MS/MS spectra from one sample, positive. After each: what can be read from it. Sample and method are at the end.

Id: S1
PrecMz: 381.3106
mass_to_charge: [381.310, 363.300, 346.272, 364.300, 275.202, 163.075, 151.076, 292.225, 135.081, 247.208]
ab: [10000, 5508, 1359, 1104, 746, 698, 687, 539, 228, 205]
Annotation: Best ion formula, uncertain: C22H41N2O3+. Observed at 5.5 min.
Peak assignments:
  151.076 C9H11O2+
  163.075 C10H11O2+
  292.225 C18H30NO2+
  346.272 C22H36NO2+
  363.300 C22H39N2O2+
  381.310 C22H41N2O3+ (precursor)

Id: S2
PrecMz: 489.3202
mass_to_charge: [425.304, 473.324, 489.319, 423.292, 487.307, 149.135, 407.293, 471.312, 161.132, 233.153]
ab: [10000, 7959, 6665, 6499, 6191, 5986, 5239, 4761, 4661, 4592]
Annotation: Best ion formula, uncertain: C29H45O6+. Observed at 5.6 min.

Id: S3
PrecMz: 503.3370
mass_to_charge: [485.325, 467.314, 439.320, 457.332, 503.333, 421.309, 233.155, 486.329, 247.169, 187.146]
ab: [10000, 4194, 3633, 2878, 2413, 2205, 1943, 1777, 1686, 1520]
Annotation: Ion C30H47O6+, likely [M+H]+ of C30H46O6; structure open. Likely class: Prenol lipids. Observed at 5.7 min.
Peak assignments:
  247.169 C16H23O2+
  421.309 C29H41O2+
  439.320 C29H43O3+
  457.332 C29H45O4+
  467.314 C30H43O4+
  485.325 C30H45O5+
  503.333 C30H47O6+ (precursor)

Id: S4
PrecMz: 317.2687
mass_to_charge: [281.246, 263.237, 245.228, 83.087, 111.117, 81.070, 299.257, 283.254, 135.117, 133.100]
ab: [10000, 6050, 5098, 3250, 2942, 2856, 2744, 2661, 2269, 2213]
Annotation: Ion C18H37O4+, likely [M+H]+ of C18H36O4; structure open. Observed at 5.9 min.

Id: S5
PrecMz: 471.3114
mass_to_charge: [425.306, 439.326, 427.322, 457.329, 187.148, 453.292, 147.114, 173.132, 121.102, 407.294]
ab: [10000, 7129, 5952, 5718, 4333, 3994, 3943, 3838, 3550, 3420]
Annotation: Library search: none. No confident formula. Neutral losses: CO2 to 427.322, CH2O2 to 425.306. Low-mass fragments fit 173.132 C13H17+. Observed at 5.6 min.

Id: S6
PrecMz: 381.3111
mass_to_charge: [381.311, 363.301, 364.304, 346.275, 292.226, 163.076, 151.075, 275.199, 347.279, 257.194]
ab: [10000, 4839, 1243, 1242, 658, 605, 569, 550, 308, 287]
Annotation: Best ion formula, uncertain: C22H41N2O3+. Observed at 5.5 min.
Peak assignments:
  151.075 C9H11O2+
  163.076 C10H11O2+
  292.226 C18H30NO2+
  363.301 C22H39N2O2+
  381.311 C22H41N2O3+ (precursor)

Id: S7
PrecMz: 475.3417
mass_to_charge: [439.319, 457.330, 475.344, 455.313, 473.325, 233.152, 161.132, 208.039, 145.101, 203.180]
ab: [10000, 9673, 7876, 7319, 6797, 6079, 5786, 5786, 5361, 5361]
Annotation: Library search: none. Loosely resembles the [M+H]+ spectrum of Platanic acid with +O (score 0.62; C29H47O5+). No confident formula. Neutral losses: H2O to 457.330, 2 H2O to 439.319. Low-mass fragments fit 161.132 C12H17+, 145.101 C11H13+. Observed at 5.7 min.

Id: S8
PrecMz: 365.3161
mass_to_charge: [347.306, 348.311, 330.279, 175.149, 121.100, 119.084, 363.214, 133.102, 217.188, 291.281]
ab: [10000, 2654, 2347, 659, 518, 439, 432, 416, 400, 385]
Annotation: Ion formula C22H41N2O2+; adduct and structure open. A better scan would help confirm this. Observed at 5.6 min.
Peak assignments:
  121.100 C9H13+
  175.149 C13H19+
  330.279 C22H36NO+
  347.306 C22H39N2O+

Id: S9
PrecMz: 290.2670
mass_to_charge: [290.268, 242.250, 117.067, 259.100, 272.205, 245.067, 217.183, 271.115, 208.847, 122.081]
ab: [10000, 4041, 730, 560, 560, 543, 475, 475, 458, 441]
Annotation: Best ion formula, uncertain: C16H36NO3+. A better scan would help confirm this. Observed at 5.8 min.

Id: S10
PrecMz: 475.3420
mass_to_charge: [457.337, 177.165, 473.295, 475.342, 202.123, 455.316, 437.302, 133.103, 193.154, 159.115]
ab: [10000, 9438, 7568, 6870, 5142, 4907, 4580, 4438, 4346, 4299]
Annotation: Best ion formula, uncertain: C29H47O5+. Observed at 5.5 min.

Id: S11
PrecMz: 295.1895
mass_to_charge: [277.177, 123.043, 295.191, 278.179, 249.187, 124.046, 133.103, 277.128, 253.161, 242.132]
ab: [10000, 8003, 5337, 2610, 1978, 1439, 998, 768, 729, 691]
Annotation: Best ion formula, uncertain: C17H27O4+. Observed at 5.8 min.

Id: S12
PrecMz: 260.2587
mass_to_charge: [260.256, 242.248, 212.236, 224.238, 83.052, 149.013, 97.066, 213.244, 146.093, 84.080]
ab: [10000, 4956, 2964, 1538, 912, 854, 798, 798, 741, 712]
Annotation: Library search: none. No confident formula. Neutral losses: H2O to 242.248, 2 H2O to 224.238. Observed at 5.8 min.

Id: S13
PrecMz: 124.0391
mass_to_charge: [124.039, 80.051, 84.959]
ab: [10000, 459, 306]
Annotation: Ion formula C6H6NO2+; adduct and structure open. A better scan would help confirm this. Observed at 5.5 min.

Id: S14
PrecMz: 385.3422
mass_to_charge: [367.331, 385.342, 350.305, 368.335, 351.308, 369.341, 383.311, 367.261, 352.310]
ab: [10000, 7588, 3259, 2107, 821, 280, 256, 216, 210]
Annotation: Ion C22H45N2O3+, likely [M+H]+ of C22H44N2O3; structure open. Observed at 5.6 min.
Peak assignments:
  350.305 C22H40NO2+
  367.331 C22H43N2O2+
  385.342 C22H45N2O3+ (precursor)

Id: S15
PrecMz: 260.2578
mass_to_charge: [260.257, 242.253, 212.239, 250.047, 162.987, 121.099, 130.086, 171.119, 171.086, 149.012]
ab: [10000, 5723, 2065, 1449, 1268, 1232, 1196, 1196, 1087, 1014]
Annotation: Best ion formula, uncertain: C15H34NO2+. A better scan would help confirm this. Observed at 5.7 min.

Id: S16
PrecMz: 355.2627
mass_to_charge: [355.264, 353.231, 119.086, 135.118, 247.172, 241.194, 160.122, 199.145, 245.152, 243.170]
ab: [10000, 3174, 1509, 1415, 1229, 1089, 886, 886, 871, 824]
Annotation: Ion formula C24H35O2+; adduct and structure open. A better scan would help confirm this. Observed at 5.7 min.

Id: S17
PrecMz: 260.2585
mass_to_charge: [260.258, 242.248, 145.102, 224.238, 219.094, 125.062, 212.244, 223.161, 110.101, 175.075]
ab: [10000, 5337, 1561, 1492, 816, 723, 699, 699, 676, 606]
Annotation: Best ion formula, uncertain: C15H34NO2+. Observed at 5.7 min.

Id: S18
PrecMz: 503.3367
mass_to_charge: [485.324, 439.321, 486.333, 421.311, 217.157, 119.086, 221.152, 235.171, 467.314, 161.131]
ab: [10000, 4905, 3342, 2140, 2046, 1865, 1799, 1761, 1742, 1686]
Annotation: Ion C30H47O6+, likely [M+H]+ of C30H46O6; structure open. Observed at 5.6 min.
Peak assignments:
  119.086 C9H11+
  161.131 C12H17+
  217.157 C15H21O+
  221.152 C14H21O2+
  421.311 C29H41O2+
  439.321 C29H43O3+
  467.314 C30H43O4+
  485.324 C30H45O5+
  486.333 C30H46O5+•

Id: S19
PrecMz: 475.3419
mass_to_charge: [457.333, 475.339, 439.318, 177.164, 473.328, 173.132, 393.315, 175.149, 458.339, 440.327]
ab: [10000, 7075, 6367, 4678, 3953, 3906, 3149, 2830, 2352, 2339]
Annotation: Ion C29H47O5+, likely [M+H]+ of C29H46O5; structure open. Observed at 5.6 min.
Peak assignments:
  173.132 C13H17+
  177.164 C13H21+
  393.315 C28H41O+
  440.327 C29H44O3+•
  457.333 C29H45O4+
  458.339 C29H46O4+•
  475.339 C29H47O5+ (precursor)

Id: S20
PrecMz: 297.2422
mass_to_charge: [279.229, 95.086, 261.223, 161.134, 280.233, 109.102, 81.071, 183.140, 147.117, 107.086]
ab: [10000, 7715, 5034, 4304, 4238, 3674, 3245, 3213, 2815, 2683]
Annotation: Ion formula C18H33O3+; adduct and structure open. Observed at 5.5 min.

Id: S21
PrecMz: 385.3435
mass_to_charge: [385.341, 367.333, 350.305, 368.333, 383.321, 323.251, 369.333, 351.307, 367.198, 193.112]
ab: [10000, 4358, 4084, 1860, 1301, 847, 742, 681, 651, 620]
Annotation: Best ion formula, uncertain: C22H45N2O3+. A better scan would help confirm this. Observed at 5.6 min.

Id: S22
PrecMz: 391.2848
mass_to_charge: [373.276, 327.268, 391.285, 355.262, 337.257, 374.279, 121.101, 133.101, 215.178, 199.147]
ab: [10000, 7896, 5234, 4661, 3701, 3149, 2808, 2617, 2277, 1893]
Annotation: Ion formula C24H39O4+; adduct and structure open. A better scan would help confirm this. Observed at 5.9 min.

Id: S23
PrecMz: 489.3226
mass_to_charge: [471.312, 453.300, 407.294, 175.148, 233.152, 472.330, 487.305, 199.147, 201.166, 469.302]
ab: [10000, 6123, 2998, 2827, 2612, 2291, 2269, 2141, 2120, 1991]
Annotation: Best ion formula, uncertain: C29H45O6+. A better scan would help confirm this. Observed at 5.7 min.

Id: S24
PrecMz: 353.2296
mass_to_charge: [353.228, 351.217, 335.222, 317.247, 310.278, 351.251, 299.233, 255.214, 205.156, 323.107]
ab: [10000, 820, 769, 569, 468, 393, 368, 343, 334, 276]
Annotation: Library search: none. No confident formula. Observed at 5.5 min.

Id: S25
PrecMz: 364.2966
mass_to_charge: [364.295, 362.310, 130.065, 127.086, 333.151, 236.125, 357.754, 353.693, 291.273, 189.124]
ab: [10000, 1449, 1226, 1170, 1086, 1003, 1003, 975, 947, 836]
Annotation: Best ion formula, uncertain: C21H38N3O2+. A better scan would help confirm this. Observed at 5.8 min.

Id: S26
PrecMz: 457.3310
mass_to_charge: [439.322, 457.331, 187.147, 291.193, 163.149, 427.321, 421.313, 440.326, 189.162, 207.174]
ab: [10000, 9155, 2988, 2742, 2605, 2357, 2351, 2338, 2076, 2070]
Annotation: Best ion formula, uncertain: C29H45O4+. A better scan would help confirm this. Observed at 5.8 min.

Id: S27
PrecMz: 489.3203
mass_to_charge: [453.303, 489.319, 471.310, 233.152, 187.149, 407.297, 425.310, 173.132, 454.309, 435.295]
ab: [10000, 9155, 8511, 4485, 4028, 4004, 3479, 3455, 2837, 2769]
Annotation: Best ion formula, uncertain: C29H45O6+. Observed at 5.7 min.

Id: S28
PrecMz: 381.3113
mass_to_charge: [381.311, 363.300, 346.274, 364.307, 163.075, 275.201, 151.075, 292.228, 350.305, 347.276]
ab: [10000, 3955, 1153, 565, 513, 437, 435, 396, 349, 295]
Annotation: Best ion formula, uncertain: C22H41N2O3+. Observed at 5.6 min.
Peak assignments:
  151.075 C9H11O2+
  163.075 C10H11O2+
  292.228 C18H30NO2+
  346.274 C22H36NO2+
  363.300 C22H39N2O2+
  364.307 C22H40N2O2+•

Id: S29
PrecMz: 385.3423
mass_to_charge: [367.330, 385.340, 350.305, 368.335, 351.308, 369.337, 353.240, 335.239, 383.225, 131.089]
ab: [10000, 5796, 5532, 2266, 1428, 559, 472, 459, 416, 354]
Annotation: Ion C22H45N2O3+, likely [M+H]+ of C22H44N2O3; structure open. Observed at 5.6 min.
Peak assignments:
  350.305 C22H40NO2+
  367.330 C22H43N2O2+
  385.340 C22H45N2O3+ (precursor)

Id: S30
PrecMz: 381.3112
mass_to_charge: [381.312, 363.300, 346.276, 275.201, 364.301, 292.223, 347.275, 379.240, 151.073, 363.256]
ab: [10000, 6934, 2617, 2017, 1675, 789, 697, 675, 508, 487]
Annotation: Best ion formula, uncertain: C22H41N2O3+. A better scan would help confirm this. Observed at 5.5 min.

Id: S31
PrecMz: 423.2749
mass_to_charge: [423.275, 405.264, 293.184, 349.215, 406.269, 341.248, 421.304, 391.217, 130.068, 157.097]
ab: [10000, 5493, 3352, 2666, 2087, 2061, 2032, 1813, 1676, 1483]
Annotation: Best ion formula, uncertain: C24H39O6+. A better scan would help confirm this. Observed at 5.6 min.

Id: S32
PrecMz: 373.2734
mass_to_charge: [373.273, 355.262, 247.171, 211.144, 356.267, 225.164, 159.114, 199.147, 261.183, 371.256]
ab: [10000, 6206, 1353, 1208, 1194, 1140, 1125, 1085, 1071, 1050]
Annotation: Ion formula C24H37O3+; adduct and structure open. Observed at 5.6 min.

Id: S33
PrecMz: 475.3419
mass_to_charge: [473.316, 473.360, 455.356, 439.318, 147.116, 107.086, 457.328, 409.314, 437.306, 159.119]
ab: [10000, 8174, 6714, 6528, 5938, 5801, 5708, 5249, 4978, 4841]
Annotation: Best ion formula, uncertain: C29H47O5+. Some main peaks are unassigned, so the spectrum may be mixed. Observed at 5.8 min.

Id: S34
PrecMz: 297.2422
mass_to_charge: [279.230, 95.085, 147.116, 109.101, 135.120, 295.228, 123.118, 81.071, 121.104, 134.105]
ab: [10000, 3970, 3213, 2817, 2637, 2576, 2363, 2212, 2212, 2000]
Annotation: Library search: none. No confident formula. Low-mass fragments fit 109.101 C8H13+. Observed at 5.5 min.

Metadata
Source: Mus musculus
Acquired on: maXis
Preparation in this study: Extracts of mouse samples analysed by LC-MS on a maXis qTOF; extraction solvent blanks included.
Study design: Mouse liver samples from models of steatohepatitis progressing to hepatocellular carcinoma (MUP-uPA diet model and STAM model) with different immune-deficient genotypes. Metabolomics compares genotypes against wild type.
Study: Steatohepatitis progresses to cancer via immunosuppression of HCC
